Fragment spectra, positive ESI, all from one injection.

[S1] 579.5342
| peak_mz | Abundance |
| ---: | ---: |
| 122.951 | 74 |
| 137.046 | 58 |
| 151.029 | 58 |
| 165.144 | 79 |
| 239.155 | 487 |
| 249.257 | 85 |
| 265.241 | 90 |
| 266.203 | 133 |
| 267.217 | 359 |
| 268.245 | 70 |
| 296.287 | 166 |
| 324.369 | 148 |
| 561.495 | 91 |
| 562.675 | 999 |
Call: Composition C37H71O4+; not identified further. A better scan would help confirm this. tR 72.9 min.

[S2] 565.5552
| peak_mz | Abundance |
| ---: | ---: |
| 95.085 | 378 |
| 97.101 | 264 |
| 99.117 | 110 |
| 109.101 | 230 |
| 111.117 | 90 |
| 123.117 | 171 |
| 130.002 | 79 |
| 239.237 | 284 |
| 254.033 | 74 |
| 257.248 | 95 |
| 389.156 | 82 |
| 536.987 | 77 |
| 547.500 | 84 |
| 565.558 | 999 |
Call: Tentative formulas, best first: C37H73O3+, score 0.83. Top candidate: [M+H]+ of C37H72O3. Assuming C37H73O3+: fragment formulas: 257.248 C16H33O2+, 239.237 C16H31O+, 123.117 C9H15+, 111.117 C8H15+, 109.101 C8H13+, 99.117 C7H15+, 97.101 C7H13+, 95.085 C7H11+. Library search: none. tR 73.1 min.

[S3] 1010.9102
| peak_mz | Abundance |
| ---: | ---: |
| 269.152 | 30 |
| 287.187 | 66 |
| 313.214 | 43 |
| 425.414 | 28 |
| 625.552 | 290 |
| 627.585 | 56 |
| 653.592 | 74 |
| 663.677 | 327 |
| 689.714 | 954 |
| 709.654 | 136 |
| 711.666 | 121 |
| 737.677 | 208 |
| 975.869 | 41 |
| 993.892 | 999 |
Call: Tentative composition C65H120NO6+. tR 73.1 min.

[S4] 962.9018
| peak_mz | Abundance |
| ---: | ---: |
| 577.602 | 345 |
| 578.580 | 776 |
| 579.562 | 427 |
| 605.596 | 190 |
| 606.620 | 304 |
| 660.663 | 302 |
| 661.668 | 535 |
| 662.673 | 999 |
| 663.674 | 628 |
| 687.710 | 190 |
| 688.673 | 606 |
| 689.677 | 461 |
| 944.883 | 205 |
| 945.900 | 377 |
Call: Tentative composition C61H118NO6+. The selected precursor is its M+2 isotope peak. tR 73.1 min.

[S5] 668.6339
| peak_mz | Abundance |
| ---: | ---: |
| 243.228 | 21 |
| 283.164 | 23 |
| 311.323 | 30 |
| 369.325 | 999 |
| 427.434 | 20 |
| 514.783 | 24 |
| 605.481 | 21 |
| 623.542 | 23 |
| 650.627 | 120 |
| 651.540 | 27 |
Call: Composition C45H82NO2+; not identified further. A better scan would help confirm this. Some main peaks are unassigned, so the spectrum may be mixed. tR 73.2 min.

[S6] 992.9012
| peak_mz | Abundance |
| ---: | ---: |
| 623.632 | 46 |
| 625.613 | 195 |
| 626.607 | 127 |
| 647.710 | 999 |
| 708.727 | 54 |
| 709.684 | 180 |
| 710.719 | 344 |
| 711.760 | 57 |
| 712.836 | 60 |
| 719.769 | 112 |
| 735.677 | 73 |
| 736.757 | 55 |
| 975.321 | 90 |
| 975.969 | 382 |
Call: Tentative composition C65H118NO5+. tR 73.2 min.

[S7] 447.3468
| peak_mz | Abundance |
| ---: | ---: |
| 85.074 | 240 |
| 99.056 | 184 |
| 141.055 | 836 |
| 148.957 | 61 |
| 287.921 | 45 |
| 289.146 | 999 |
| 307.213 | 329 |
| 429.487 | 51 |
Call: Tentative composition C28H47O4+. A better scan would help confirm this. Some main peaks are unassigned, so the spectrum may be mixed. tR 73.2 min.

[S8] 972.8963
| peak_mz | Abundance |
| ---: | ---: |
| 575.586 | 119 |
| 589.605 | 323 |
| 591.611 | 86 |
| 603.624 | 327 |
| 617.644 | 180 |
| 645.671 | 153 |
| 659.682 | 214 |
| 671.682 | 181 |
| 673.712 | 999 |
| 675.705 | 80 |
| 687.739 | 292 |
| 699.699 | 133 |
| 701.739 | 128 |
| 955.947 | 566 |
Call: Composition C62H118NO6+; not identified further. tR 72.9 min.

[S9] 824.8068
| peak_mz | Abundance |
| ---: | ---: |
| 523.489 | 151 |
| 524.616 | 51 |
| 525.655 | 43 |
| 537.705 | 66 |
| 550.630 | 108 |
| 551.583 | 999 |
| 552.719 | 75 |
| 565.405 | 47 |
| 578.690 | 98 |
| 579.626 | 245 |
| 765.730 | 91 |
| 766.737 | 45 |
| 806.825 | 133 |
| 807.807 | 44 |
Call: Tentative composition C52H106NO5+. tR 72.8 min.

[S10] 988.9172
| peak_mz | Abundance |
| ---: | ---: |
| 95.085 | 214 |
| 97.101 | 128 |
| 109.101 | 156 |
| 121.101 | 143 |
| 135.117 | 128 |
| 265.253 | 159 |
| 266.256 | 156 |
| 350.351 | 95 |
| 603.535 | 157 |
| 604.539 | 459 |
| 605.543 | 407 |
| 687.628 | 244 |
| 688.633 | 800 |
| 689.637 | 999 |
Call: Tentative composition C63H120NO6+. The selected precursor is its M+2 isotope peak. tR 73.1 min.

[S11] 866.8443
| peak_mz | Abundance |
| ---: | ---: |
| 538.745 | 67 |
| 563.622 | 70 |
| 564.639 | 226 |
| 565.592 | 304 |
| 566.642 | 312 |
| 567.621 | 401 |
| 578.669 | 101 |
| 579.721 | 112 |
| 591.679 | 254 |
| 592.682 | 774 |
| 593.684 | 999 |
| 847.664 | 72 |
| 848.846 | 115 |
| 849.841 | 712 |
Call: Tentative composition C55H110NO5+. The selected precursor is its M+2 isotope peak. tR 73.0 min.

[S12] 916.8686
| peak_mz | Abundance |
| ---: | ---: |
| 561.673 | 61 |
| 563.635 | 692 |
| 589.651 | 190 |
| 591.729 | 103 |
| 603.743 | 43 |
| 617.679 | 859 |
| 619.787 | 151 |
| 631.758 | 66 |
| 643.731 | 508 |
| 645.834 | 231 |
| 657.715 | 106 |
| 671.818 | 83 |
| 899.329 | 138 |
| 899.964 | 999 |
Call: Tentative composition C59H114NO5+. A better scan would help confirm this. tR 73.0 min.

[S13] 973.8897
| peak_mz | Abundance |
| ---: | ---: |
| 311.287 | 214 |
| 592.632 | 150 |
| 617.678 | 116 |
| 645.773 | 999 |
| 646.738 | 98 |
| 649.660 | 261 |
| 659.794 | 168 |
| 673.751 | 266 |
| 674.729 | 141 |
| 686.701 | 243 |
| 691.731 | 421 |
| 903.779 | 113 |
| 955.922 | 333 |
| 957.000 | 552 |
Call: Tentative composition C61H117N2O6+. This ion alone may not settle the call. tR 72.6 min.

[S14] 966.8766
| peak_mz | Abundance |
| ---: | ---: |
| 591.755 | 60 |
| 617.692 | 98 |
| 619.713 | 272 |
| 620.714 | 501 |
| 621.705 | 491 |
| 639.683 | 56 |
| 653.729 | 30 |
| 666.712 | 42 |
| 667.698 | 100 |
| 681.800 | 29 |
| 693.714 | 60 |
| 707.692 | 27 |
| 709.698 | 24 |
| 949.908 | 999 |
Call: Tentative composition C63H114NO5+. The selected precursor is its M+2 isotope peak. tR 72.7 min.

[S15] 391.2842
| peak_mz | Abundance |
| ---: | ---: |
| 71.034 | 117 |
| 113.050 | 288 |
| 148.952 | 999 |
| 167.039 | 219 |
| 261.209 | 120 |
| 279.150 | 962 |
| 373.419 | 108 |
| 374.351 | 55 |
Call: Tentative composition C24H39O4+. A better scan would help confirm this. Some main peaks are unassigned, so the spectrum may be mixed. tR 72.8 min.

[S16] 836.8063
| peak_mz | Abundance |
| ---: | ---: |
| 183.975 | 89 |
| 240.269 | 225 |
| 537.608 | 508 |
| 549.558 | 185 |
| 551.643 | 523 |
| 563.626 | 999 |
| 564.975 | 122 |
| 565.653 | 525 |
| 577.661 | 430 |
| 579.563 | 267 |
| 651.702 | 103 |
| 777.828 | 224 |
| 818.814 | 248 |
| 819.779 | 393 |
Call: Tentative composition C53H106NO5+. tR 72.9 min.

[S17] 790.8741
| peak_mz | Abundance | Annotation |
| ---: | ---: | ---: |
| 506.567 | 6 | C35H72N+ |
| 520.582 | 6 | C36H74N+ |
| 534.598 | 109 | C37H76N+ |
| 535.602 | 37 |  |
| 538.593 | 9 | C36H76NO+ |
| 562.629 | 9 | C39H80N+ |
| 772.865 | 35 | C54H110N+ (loss of H2O) |
| 773.869 | 20 |  |
| 790.875 | 999 | C54H112NO+ precursor |
Call: [M+H]+ of C54H111NO; a weak lead is N,N-dioctadecyloctadecan-1-amine oxide, CCCCCCCCCCCCCCCCCC[N+]([O-])(CCCCCCCCCCCCCCCCCC)CCCCCCCCCCCCCCCCCC or something close to it. tR 72.7 min.
Possible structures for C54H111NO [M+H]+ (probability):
N,N-dioctadecyloctadecan-1-amine oxide, CCCCCCCCCCCCCCCCCC[N+]([O-])(CCCCCCCCCCCCCCCCCC)CCCCCCCCCCCCCCCCCC: 0.60
not listed: 0.40

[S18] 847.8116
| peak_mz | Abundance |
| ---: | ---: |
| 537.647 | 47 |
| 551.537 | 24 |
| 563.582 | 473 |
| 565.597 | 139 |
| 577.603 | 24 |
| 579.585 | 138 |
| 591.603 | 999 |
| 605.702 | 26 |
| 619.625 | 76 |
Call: Tentative composition C55H107O5+. A better scan would help confirm this. tR 73.0 min.

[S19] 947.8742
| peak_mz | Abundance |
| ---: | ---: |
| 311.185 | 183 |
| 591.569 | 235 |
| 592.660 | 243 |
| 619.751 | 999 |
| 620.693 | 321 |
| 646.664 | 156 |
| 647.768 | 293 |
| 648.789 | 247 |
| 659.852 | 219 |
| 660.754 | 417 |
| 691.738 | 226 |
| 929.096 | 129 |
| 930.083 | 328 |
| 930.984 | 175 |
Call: Tentative composition C59H115N2O6+. This ion alone may not settle the call. tR 72.6 min.

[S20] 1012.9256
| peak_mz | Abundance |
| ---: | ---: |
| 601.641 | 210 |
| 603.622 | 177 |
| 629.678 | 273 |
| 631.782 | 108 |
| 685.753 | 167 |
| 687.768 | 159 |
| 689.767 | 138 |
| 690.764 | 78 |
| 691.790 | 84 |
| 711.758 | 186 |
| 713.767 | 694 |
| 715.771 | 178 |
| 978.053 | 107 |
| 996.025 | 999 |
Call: Composition C65H122NO6+; not identified further. A better scan would help confirm this. tR 73.2 min.

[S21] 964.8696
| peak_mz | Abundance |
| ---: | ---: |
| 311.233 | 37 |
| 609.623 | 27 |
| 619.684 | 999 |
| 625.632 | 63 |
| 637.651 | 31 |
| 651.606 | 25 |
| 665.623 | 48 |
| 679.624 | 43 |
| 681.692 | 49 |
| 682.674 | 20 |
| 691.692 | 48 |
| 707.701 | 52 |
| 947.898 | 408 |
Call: Tentative composition C63H114NO5+. A better scan would help confirm this. tR 72.7 min.

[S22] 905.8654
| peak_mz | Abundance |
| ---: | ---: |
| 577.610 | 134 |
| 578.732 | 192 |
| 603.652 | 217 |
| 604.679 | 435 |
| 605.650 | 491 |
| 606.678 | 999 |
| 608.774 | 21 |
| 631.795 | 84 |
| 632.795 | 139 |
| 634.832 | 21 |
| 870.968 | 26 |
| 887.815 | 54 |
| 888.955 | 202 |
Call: Tentative composition C57H113N2O5+. A better scan would help confirm this. tR 73.0 min.

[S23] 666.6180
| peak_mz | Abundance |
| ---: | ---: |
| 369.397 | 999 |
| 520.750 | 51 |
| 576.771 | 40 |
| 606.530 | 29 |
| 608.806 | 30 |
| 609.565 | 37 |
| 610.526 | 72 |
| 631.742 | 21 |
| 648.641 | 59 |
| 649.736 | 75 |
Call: Composition C45H80NO2+; not identified further. Likely class: Steroids and steroid derivatives. A better scan would help confirm this. tR 72.6 min.

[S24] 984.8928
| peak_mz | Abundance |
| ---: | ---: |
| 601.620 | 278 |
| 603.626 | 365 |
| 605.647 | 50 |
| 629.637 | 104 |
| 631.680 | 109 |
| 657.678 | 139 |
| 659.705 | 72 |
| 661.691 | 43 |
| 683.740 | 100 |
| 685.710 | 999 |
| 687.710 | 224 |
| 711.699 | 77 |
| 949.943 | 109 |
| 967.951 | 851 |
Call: Composition C63H118NO6+; not identified further. A better scan would help confirm this. tR 72.6 min.

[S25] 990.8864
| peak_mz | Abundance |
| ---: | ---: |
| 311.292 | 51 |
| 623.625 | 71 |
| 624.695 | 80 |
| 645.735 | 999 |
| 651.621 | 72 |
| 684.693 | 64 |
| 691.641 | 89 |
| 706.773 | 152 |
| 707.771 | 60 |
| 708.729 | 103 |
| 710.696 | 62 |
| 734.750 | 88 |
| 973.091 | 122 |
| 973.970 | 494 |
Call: Tentative composition C65H116NO5+. A better scan would help confirm this. tR 72.7 min.

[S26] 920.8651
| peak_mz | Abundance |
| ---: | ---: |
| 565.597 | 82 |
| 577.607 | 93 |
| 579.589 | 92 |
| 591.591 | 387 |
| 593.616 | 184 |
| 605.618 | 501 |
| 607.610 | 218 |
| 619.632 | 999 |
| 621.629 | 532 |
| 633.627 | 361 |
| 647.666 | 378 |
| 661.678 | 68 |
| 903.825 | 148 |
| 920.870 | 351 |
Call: Tentative composition C58H114NO6+. tR 72.8 min.

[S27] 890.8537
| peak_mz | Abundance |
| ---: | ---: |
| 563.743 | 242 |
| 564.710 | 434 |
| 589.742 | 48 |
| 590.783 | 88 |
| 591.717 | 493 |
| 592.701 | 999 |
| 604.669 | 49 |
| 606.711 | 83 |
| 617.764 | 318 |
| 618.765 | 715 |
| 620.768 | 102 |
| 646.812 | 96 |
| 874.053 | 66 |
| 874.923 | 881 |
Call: Tentative composition C57H112NO5+. A better scan would help confirm this. tR 72.9 min.

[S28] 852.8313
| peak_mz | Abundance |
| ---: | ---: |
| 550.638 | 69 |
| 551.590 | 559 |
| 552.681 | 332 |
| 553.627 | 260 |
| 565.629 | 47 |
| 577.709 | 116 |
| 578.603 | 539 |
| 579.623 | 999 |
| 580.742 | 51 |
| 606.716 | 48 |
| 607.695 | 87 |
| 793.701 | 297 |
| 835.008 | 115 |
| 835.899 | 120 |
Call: Tentative composition C54H108NO5+. The selected precursor is its M+2 isotope peak. tR 72.8 min.

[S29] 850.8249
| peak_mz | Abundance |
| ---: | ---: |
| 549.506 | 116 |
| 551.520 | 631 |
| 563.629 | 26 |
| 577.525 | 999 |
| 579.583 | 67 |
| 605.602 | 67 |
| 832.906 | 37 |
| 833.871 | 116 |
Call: Tentative composition C54H108NO5+. A better scan would help confirm this. Some main peaks are unassigned, so the spectrum may be mixed. tR 72.6 min.

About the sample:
Source: Homo sapiens
MS platform: LTQ Orbitrap Velos
Time: 0 hours
Method: lipidomics, positive mode
Treatment: MERS-CoV delta16 mutant infection
Material: Calu-3 2B4 cells
Project: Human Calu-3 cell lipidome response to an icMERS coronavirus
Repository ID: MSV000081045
